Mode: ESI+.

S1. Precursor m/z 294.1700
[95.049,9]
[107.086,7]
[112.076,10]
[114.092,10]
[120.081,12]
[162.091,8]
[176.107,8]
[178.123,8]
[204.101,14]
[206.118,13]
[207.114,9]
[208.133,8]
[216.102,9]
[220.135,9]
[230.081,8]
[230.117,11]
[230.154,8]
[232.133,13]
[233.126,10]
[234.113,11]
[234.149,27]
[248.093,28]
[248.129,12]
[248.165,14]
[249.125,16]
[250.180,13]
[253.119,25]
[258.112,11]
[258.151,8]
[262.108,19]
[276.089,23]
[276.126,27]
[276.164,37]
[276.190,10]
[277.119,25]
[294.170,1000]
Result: Ion formula probably C16H24NO4+. RT 2.6 min.

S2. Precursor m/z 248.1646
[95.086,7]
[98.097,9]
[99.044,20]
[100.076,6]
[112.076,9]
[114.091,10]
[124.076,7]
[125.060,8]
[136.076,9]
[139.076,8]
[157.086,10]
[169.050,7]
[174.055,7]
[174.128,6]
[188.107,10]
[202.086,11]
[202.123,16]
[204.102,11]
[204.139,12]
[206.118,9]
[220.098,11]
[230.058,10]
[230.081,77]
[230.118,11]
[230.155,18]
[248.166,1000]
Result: The ion is C15H22NO2+. RT 2.6 min.
Annotated peaks: 248.166: C15H22NO2+ precursor; 230.155: C15H20NO+ (loss of H2O); 206.118: C12H16NO2+ (loss of C3H6); 204.139: C13H18NO+ (loss of C2H4O); 204.102: C12H14NO2+ (loss of C3H8); 202.123: C13H16NO+ (loss of C2H6O); 188.107: C12H14NO+ (loss of C3H8O); 174.128: C12H16N+ (loss of C3H6O2); 139.076: C8H11O2+; 136.076: C8H10NO+; 125.060: C7H9O2+; 124.076: C7H10NO+; 114.091: C6H12NO+; 112.076: C6H10NO+; 100.076: C5H10NO+; 99.044: C5H7O2+; 98.097: C6H12N+; 95.086: C7H11+

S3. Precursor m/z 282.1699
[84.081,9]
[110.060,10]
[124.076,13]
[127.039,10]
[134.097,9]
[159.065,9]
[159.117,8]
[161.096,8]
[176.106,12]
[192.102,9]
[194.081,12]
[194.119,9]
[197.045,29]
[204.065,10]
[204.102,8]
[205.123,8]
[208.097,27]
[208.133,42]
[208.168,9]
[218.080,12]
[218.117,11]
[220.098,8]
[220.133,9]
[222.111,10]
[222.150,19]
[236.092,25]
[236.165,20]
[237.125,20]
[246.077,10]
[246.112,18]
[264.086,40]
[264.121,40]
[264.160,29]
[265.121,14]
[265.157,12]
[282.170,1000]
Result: C15H24NO4+; most likely C15H23NO4 as [M+H]+. No structure assigned. RT 2.7 min.
Annotated peaks: 282.170: C15H24NO4+ precursor; 264.160: C15H22NO3+ (loss of H2O); 236.165: C14H22NO2+ (loss of CH2O2); 222.150: C13H20NO2+ (loss of C2H4O2); 220.133: C13H18NO2+ (loss of C2H6O2); 218.117: C13H16NO2+ (loss of C2H8O2); 208.133: C12H18NO2+ (loss of C3H6O2); 208.097: C11H14NO3+ (loss of C4H10O); 205.123: C13H17O2+ (loss of C2H7NO2); 204.102: C12H14NO2+ (loss of C3H10O2); 194.081: C10H12NO3+ (loss of C5H12O); 192.102: C11H14NO2+ (loss of C4H10O2); 176.106: C11H14NO+; 161.096: C11H13O+; 159.117: C12H15+; 159.065: C7H11O4+; 134.097: C9H12N+; 127.039: C6H7O3+; 124.076: C7H10NO+; 110.060: C6H8NO+; 84.081: C5H10N+

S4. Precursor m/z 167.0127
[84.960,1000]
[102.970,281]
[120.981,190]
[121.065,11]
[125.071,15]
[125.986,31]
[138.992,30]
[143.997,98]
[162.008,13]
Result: Reads as inorganic or metal-containing ion. RT 2.6 min.

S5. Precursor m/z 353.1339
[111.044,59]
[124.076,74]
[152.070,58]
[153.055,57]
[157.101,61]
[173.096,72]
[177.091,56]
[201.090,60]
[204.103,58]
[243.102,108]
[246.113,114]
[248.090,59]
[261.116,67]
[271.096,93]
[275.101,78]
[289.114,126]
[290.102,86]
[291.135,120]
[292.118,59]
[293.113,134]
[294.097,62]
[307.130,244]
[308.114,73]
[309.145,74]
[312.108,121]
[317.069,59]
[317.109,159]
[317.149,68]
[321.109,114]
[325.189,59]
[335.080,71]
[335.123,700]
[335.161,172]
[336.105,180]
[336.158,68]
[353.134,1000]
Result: Ion formula probably C16H21N2O7+. RT 2.6 min.

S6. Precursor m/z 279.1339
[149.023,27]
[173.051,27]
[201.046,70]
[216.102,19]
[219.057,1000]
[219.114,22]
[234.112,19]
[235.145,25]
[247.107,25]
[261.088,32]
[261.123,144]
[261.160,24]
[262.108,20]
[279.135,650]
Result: The ion is C14H19N2O4+. A better scan would help confirm this. RT 2.6 min.

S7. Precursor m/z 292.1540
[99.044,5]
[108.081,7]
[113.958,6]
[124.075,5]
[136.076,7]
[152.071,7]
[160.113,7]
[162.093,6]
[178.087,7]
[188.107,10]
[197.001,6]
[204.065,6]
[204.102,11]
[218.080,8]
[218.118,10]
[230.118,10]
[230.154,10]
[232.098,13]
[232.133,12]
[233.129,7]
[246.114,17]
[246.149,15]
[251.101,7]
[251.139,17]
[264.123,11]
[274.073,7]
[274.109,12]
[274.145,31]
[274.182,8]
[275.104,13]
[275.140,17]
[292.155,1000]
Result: C16H22NO4+; most likely C16H21NO4 as [M+H]+. No structure assigned. RT 2.6 min.
Candidates for C16H21NO4 [M+H]+, with the chance of each: 4-cyano-4-(3,4-dimethoxyphenyl)-5-methylhexanoic acid, COc1ccc(C(C#N)(CCC(=O)O)C(C)C)cc1OC: 0.32; CCN(CC)c1ccc2c(c1)OC(=O)C(CC(=O)O)C2C: 0.08; 7-(diethylamino)-4-(1,3-dihydroxypropyl)chromen-2-one, CCN(CC)c1ccc2c(C(O)CCO)cc(=O)oc2c1: 0.03; not listed: 0.57
Annotated peaks: 292.155: C16H22NO4+ precursor; 264.123: C14H18NO4+ (loss of C2H4); 246.149: C15H20NO2+ (loss of CH2O2); 246.114: C14H16NO3+ (loss of C2H6O); 232.133: C14H18NO2+ (loss of C2H4O2); 230.154: C15H20NO+ (loss of CH2O3); 230.118: C14H16NO2+ (loss of C2H6O2); 218.118: C13H16NO2+ (loss of C3H6O2); 218.080: C12H12NO3+ (loss of C4H10O); 204.102: C12H14NO2+ (loss of C4H8O2); 204.065: C11H10NO3+ (loss of C5H12O); 188.107: C12H14NO+; 178.087: C10H12NO2+; 160.113: C11H14N+; 152.071: C8H10NO2+; 136.076: C8H10NO+; 124.075: C7H10NO+; 108.081: C7H10N+; 99.044: C5H7O2+

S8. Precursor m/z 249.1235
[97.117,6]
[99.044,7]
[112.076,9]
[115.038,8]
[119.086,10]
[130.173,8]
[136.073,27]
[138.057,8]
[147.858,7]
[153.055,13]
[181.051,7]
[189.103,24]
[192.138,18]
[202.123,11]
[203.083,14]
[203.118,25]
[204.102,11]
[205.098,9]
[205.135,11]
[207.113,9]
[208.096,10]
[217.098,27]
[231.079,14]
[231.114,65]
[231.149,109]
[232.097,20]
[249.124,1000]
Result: Ion formula probably C13H17N2O3+. RT 2.6 min.

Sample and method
Source given for the study: environmental samples
MS platform: Q Exactive
Preparation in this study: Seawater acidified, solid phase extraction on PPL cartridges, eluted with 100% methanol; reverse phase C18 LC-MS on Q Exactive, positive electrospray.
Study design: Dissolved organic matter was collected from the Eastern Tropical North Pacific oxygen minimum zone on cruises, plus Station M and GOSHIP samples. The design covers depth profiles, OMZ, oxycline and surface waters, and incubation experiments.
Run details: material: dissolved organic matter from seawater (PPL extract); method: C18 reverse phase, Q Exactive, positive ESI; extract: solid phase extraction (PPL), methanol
Data set: Lab ETNP 2017 and 2018
